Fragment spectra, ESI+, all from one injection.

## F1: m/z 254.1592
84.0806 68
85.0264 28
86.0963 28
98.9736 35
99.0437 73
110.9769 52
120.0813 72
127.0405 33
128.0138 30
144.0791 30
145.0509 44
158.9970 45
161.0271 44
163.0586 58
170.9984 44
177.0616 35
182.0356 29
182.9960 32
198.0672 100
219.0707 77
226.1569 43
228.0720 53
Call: Fragments with one fitting formula: 120.0813 C8H10N+, 86.0963 C5H12N+. Eluted at 120 s.

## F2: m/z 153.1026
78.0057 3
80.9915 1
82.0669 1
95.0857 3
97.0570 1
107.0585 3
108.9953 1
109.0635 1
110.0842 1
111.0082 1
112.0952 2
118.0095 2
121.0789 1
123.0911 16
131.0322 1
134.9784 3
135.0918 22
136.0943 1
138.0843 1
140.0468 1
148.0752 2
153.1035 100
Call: C8H13N2O+; most likely C8H12N2O as [M+H]+. No structure assigned. Likely class: Diazines. This scan alone may not settle the call. (p = 0.93). Eluted at 120 s.
Candidates for C8H12N2O [M+H]+, with the chance of each: 2-(3,6-dimethylpyrazin-2-yl)ethanol, Cc1cnc(C)c(CCO)n1 0.18 | Cc1cnc(CCO)c(C)n1 (in silico) 0.05 | 2-(5,6-dimethylpyrazin-2-yl)ethanol, Cc1ncc(CCO)nc1C 0.03 | not listed 0.74
Assigned peaks: 153.1035: C8H13N2O+ (precursor) | 135.0918: C8H11N2+ | 123.0911: C7H11N2+ | 95.0857: C7H11+

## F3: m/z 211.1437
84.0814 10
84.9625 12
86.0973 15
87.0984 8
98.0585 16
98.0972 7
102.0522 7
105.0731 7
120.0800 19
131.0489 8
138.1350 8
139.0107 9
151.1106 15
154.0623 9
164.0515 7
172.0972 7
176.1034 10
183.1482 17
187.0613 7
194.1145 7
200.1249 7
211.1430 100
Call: Ion formula C11H19N2O2+; adduct and structure open. This scan alone may not settle the call. Eluted at 122 s.

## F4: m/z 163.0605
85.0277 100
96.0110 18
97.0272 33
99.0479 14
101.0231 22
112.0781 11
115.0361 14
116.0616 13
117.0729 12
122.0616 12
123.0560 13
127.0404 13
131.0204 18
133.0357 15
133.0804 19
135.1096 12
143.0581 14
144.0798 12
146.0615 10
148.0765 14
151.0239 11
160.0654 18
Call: Neutral losses: 2 H2O to 127.0404. Fragments with one fitting formula: 101.0231 C4H5O3+. Eluted at 124 s.

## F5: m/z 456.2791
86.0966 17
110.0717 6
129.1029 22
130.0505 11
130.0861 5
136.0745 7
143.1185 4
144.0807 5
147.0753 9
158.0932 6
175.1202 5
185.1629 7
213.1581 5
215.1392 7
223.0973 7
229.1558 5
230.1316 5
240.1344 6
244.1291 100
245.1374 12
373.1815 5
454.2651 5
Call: Fragments with one fitting formula: 144.0807 C10H10N+, 130.0505 C5H8NO3+, 129.1029 C6H13N2O+, 86.0966 C5H12N+. Eluted at 124 s.

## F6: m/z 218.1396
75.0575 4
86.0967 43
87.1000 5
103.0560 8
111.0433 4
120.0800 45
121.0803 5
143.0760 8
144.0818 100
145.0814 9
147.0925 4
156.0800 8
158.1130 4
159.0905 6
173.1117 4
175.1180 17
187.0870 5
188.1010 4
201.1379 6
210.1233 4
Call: Tentative formulas, best first: C10H20NO4+ 0.48. Neutral losses: C5H8O4 to 86.0967. Fragments with one fitting formula: 86.0967 C5H12N+. Eluted at 125 s.

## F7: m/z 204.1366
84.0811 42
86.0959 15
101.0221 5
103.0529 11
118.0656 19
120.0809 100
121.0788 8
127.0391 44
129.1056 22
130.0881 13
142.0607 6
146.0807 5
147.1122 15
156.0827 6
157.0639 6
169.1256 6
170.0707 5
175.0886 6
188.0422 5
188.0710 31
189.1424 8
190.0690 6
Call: Fragments with one fitting formula: 120.0809 C8H10N+, 86.0959 C5H12N+, 84.0811 C5H10N+. Eluted at 126 s.

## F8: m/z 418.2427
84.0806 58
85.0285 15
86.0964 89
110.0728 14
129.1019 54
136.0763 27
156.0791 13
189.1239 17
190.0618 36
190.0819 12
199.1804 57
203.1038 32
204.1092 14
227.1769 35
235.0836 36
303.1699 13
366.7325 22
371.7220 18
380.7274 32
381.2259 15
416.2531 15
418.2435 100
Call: Fragments with one fitting formula: 136.0763 C8H10NO+, 86.0964 C5H12N+, 85.0285 C4H5O2+, 84.0806 C5H10N+. Eluted at 127 s.

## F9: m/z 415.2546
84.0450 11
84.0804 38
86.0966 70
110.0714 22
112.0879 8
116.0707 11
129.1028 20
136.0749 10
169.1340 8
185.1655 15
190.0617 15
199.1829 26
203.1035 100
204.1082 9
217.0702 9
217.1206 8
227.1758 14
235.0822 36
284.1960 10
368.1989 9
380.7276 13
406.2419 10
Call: Best ion formula, uncertain: C19H35N4O6+. This scan alone may not settle the call. (p = 0.70). Eluted at 127 s.
Assigned peaks: 284.1960: C14H26N3O3+ | 227.1758: C12H23N2O2+ | 217.0702: C9H13O6+ | 203.1035: C8H15N2O4+ | 190.0617: C9H8N3O2+ | 185.1655: C10H21N2O+ | 169.1340: C9H17N2O+ | 136.0749: C6H8N4+• | 129.1028: C6H13N2O+ | 116.0707: C5H10NO2+ | 112.0879: C5H10N3+ | 110.0714: C5H8N3+ | 86.0966: C5H12N+ | 84.0804: C5H10N+ | 84.0450: C4H6NO+

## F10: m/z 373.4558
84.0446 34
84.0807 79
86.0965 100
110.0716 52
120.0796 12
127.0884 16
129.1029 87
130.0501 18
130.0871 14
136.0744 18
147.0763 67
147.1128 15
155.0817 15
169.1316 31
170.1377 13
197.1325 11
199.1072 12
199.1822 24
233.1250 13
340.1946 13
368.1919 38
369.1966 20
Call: Fragments with one fitting formula: 147.1128 C6H15N2O2+, 147.0763 C5H11N2O3+, 130.0871 C6H12NO2+, 130.0501 C5H8NO3+, 129.1029 C6H13N2O+, 86.0965 C5H12N+, 84.0807 C5H10N+, 84.0446 C4H6NO+. Eluted at 128 s.

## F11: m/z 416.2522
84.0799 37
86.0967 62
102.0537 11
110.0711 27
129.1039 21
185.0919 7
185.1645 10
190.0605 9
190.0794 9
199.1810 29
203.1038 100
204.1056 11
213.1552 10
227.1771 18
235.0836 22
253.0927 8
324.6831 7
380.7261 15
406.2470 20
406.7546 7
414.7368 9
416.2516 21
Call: Fragments with one fitting formula: 110.0711 C5H8N3+, 86.0967 C5H12N+. Eluted at 128 s.

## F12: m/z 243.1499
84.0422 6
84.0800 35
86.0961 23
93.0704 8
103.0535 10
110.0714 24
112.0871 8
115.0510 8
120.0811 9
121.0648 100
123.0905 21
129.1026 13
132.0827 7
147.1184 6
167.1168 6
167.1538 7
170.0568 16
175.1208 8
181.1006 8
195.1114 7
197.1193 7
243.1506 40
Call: C15H19N2O+; most likely C15H18N2O as [M+H]+. No structure assigned. (p = 0.71). Eluted at 129 s.
Assigned peaks: 243.1506: C15H19N2O+ (precursor) | 181.1006: C14H13+ | 129.1026: C6H13N2O+ | 121.0648: C8H9O+ | 120.0811: C8H10N+ | 103.0535: C8H7+ | 93.0704: C7H9+ | 86.0961: C5H12N+ | 84.0800: C5H10N+

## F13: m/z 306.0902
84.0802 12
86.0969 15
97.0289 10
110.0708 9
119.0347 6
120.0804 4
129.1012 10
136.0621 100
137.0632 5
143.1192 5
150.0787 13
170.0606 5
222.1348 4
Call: Fragments with one fitting formula: 110.0708 C5H8N3+, 97.0289 C5H5O2+, 86.0969 C5H12N+, 84.0802 C5H10N+. Eluted at 129 s.

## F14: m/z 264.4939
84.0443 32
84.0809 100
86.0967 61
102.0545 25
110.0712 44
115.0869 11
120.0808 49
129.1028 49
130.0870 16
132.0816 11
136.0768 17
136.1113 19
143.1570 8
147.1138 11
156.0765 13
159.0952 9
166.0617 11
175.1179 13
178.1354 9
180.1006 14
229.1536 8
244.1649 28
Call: No annotation. Eluted at 132 s.

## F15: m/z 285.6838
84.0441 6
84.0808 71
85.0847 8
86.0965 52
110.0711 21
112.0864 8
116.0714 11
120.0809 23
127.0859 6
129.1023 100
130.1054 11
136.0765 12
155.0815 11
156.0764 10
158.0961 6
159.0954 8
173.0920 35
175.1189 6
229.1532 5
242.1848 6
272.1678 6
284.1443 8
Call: Fragments with one fitting formula: 84.0808 C5H10N+, 84.0441 C4H6NO+. Eluted at 133 s.

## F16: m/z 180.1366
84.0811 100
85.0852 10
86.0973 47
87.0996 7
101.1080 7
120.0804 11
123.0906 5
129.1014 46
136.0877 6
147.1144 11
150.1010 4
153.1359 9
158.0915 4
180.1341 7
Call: Fragments with one fitting formula: 120.0804 C8H10N+, 101.1080 C5H13N2+, 86.0973 C5H12N+, 84.0811 C5H10N+. Eluted at 133 s.

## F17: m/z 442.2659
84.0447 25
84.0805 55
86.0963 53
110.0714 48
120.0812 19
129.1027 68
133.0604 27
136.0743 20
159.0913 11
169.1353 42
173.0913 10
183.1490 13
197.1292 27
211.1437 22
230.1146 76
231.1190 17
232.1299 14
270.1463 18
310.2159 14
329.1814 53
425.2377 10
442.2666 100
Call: C20H36N5O6+; most likely C20H35N5O6 as [M+H]+. No structure assigned. (p = 0.79). Eluted at 134 s.
Assigned peaks: 442.2666: C20H36N5O6+ (precursor) | 425.2377: C20H33N4O6+ | 329.1814: C14H25N4O5+ | 270.1463: C12H20N3O4+ | 232.1299: C9H18N3O4+ | 230.1146: C9H16N3O4+ | 211.1437: C11H19N2O2+ | 197.1292: C10H17N2O2+ | 183.1490: C10H19N2O+ | 159.0913: C10H11N2+ | 133.0604: C4H9N2O3+ | 129.1027: C6H13N2O+ | 120.0812: C8H10N+ | 110.0714: C5H8N3+ | 86.0963: C5H12N+ | 84.0805: C5H10N+ | 84.0447: C4H6NO+

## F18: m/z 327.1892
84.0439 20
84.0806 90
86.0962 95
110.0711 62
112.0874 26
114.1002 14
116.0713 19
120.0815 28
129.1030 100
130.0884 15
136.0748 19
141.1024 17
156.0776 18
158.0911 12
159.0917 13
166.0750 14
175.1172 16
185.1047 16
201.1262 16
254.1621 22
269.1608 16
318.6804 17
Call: Fragments with one fitting formula: 159.0917 C10H11N2+, 129.1030 C6H13N2O+, 120.0815 C8H10N+, 116.0713 C5H10NO2+, 110.0711 C5H8N3+, 86.0962 C5H12N+, 84.0806 C5H10N+, 84.0439 C4H6NO+. Eluted at 134 s.

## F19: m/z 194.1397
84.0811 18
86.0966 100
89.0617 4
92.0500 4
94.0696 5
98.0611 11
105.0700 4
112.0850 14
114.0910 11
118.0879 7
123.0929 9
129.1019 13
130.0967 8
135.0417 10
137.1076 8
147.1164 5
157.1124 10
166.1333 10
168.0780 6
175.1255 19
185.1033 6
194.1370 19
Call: Best ion formula, uncertain: C8H20NO4+. (p = 0.58). Eluted at 134 s.
Assigned peaks: 194.1370: C8H20NO4+ (precursor) | 114.0910: C6H12NO+ | 105.0700: C8H9+ | 98.0611: C5H8NO+ | 92.0500: C6H6N+ | 86.0966: C5H12N+ | 84.0811: C5H10N+

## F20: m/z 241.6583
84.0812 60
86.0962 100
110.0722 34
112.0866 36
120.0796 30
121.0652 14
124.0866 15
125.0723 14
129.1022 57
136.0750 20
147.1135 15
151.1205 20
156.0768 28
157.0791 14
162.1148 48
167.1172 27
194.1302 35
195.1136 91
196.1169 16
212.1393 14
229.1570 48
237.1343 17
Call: Unassigned. Eluted at 135 s.

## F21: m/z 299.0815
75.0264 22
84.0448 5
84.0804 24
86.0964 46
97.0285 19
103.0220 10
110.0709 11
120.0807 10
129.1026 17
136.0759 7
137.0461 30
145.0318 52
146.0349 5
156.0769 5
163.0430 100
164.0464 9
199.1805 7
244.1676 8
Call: Likely 5'-Methylthioinosine, CSCC1OC(n2cnc3c(=O)[nH]cnc32)C(O)C1O (C11H14N4O4S, [M+H]+). (p = 0.75). Eluted at 135 s.
Candidates for C11H14N4O4S [M+H]+, with the chance of each: 5'-Methylthioinosine, CSCC1OC(n2cnc3c(=O)[nH]cnc32)C(O)C1O 0.75 | not listed 0.25
Assigned peaks: 163.0430: C6H11O3S+ (*C1OC(CSC)C(O)C1O) | 156.0769: C6H10N3O2+ | 145.0318: C6H9O2S+ | 137.0461: C5H5N4O+ (*n1cnc2c(=O)[nH]cnc21) | 136.0759: C8H10NO+ | 120.0807: C8H10N+ | 110.0709: C5H8N3+ | 103.0220: C4H7OS+ | 97.0285: C5H5O2+ | 86.0964: C5H12N+ | 84.0804: C5H10N+ | 84.0448: C4H6NO+ | 75.0264: C3H7S+

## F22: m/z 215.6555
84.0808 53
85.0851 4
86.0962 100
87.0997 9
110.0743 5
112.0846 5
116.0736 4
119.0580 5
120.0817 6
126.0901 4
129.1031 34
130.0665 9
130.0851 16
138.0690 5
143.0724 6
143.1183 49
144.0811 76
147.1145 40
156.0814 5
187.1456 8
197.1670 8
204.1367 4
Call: No confident match or formula. Eluted at 136 s.

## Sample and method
Organism or sample type: Eggerthella lenta
MS platform: maXis
Preparation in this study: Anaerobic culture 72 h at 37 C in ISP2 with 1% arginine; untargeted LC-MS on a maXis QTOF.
Strain: AB8n2
Time: 72 h
Setting: anaerobic, 37 C
Method: maXis
Medium: ISP2 with 1% arginine
Data set: UCSF E lenta cultures of 30 isolates
Keywords: culture
